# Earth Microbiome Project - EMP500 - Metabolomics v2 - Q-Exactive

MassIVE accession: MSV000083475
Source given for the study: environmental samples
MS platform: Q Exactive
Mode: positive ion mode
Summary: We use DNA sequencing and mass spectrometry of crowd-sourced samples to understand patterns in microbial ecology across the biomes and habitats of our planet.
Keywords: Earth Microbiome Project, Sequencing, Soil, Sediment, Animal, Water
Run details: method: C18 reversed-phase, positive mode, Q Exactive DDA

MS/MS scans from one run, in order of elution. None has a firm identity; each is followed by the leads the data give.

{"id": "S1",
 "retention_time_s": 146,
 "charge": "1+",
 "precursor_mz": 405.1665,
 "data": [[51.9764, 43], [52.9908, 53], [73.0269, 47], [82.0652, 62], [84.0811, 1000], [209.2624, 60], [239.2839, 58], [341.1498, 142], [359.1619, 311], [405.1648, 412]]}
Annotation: Ion C20H25N2O7+, likely [M+H]+ of C20H24N2O7; structure open. This scan alone may not settle the call.
Candidates for C20H24N2O7 [M+H]+, with the chance of each: OCC1OC(OCCC(O)c2nccc3c2[nH]c2ccccc23)C(O)C(O)C1O (in silico) (0.15); something else (0.85)

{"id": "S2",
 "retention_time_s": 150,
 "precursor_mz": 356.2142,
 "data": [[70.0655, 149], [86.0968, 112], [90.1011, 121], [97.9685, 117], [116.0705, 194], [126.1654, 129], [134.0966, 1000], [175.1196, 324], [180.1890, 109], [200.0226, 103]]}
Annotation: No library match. Formula: undetermined. By mass alone: 134.0966 C9H12N+, 116.0705 C5H10NO2+, 86.0968 C5H12N+, 70.0655 C4H8N+.

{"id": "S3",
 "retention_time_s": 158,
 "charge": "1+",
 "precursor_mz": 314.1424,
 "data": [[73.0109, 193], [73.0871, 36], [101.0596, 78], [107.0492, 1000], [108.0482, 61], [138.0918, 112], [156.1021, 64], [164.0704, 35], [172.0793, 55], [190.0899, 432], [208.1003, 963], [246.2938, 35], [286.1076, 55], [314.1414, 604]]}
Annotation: Ion C15H24NO4S+, likely [M+H]+ of C15H23NO4S; structure open.

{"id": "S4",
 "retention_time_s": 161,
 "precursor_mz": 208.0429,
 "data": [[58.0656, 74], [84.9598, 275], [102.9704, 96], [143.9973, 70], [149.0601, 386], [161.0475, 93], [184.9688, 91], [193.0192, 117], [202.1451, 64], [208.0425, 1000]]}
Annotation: Reads as inorganic or metal-containing ion.

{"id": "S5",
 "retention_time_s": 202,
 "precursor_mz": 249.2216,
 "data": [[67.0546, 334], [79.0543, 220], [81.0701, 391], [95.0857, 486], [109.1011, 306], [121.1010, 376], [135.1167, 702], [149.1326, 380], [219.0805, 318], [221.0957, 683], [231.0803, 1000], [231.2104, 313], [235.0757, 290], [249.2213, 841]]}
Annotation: The ion is C17H29O+.

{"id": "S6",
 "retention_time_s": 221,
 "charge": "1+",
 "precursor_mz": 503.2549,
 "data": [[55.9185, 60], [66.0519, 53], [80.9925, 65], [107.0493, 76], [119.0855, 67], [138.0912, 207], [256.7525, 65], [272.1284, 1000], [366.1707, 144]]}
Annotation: Assigned ions: 366.1707 C22H24NO4+, 272.1284 C16H18NO3+, 138.0912 C8H12NO+, 119.0855 C9H11+, 107.0493 C7H7O+. Ion formula probably C30H35N2O5+.

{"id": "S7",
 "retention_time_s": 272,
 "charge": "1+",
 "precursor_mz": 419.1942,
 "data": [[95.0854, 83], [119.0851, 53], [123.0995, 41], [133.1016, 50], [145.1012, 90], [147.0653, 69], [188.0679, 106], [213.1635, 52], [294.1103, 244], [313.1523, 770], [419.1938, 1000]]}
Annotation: Peaks explained: 313.1523 C16H22N2NaO3+, 294.1103 C16H17NNaO3+, 188.0679 C9H11NNaO2+, 145.1012 C11H13+. Ion formula probably C23H28N2NaO4+.

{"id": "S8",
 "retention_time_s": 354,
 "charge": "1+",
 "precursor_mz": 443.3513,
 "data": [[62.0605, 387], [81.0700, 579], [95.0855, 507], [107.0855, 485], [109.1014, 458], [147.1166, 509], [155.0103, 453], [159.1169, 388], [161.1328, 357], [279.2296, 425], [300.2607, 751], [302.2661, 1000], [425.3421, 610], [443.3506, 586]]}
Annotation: Ion formula probably C29H47O3+. This scan alone may not settle the call.

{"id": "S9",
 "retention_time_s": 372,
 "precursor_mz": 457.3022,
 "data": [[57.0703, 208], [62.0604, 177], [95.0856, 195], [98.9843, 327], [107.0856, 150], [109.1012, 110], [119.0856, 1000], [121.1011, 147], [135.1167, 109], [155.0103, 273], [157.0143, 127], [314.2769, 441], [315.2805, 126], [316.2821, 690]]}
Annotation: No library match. Formula: undetermined. Losses from the precursor: C2H8NO4P to 316.2821. By mass alone: 119.0856 C9H11+, 107.0856 C8H11+, 95.0856 C7H11+, 62.0604 C2H8NO+, 57.0703 C4H9+.

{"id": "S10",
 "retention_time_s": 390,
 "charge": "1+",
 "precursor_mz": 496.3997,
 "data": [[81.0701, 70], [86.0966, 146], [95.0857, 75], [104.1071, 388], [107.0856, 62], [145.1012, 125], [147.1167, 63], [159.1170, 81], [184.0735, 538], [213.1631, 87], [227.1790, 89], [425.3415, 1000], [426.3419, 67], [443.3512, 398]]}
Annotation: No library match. Formula: undetermined. By mass alone: 159.1170 C12H15+, 145.1012 C11H13+, 104.1071 C5H14NO+, 95.0857 C7H11+, 86.0966 C5H12N+. Commonly read as 104.1071 (choline), though other structures fit.

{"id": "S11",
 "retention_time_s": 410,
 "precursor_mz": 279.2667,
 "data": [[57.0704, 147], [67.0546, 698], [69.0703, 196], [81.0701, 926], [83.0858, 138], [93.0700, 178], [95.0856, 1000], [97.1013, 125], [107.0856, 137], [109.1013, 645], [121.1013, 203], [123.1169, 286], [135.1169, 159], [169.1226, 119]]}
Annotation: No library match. Formula: undetermined. By mass alone: 123.1169 C9H15+, 109.1013 C8H13+, 95.0856 C7H11+, 81.0701 C6H9+, 67.0546 C5H7+.

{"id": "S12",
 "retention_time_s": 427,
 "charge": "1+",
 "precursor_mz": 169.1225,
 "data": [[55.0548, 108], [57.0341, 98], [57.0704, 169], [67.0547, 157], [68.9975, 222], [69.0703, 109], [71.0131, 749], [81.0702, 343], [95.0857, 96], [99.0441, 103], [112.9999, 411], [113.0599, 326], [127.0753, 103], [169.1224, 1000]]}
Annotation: Ion C10H17O2+, likely [M+H]+ of C10H16O2; structure open.

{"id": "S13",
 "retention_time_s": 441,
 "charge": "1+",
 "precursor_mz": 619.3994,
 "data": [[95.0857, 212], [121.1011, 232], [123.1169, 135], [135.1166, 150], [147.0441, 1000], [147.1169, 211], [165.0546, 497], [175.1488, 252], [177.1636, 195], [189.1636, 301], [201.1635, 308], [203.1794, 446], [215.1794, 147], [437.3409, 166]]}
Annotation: [M+H]+ of C39H54O6; a weak lead is 3-O-cis-Coumaroylmaslinic acid, CC1(C)CCC2(C(=O)O)CCC3(C)C(=CCC4C5(C)CC(O)C(OC(=O)C=Cc6ccc(O)cc6)C(C)(C)C5CCC43C)C2C1 or something close to it. Likely class: Prenol lipids.
Candidates for C39H54O6 [M+H]+, with the chance of each: 3-O-cis-Coumaroylmaslinic acid, CC1(C)CCC2(C(=O)O)CCC3(C)C(=CCC4C5(C)CC(O)C(OC(=O)C=Cc6ccc(O)cc6)C(C)(C)C5CCC43C)C2C1 (0.17); CC1CCC2(C(=O)O)CCC3(C)C(=CCC4C5(C)CC(O)C(OC(=O)C=Cc6ccc(O)cc6)C(C)(C)C5CCC43C)C2C1C (0.09); something else (0.74)

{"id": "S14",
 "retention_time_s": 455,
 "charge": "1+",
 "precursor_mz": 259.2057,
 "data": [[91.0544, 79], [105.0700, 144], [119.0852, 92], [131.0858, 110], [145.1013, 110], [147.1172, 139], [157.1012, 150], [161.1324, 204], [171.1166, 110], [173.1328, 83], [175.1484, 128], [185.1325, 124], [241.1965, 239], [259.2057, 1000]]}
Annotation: The ion is C18H27O+. Likely class: Fatty Acyls.

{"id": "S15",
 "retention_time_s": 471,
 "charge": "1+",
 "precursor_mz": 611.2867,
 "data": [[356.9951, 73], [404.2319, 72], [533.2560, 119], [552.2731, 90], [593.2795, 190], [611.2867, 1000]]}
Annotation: Ion formula probably C35H39N4O6+.
Candidates for C35H38N4O6 [M+H]+, with the chance of each: CC=C1c2cc3[nH]c4c(c5nc(cc6nc(cc([nH]2)C1C)C(C(C)O)=C6C)C(C)C5CCC(=O)O)C(C(=O)OC)=C(O)c4c3C (0.22); C=Cc1c2[nH]c(c1C=O)C=C1NC(C3=c4[nH]c(c(C)c4=C(O)C3C(=O)OC)C=c3[nH]c(c(C)c3CC)=C2)C(CCC(=O)O)C1C (0.12); C=Cc1c2[nH]c(c1C)C=c1[nH]c(c(CCC(=O)O)c1C)=Cc1[nH]c(c(C)c1CCC(=O)O)C=c1[nH]c(c(C)c1CCC(=O)O)=C2 (0.05); something else (0.61)
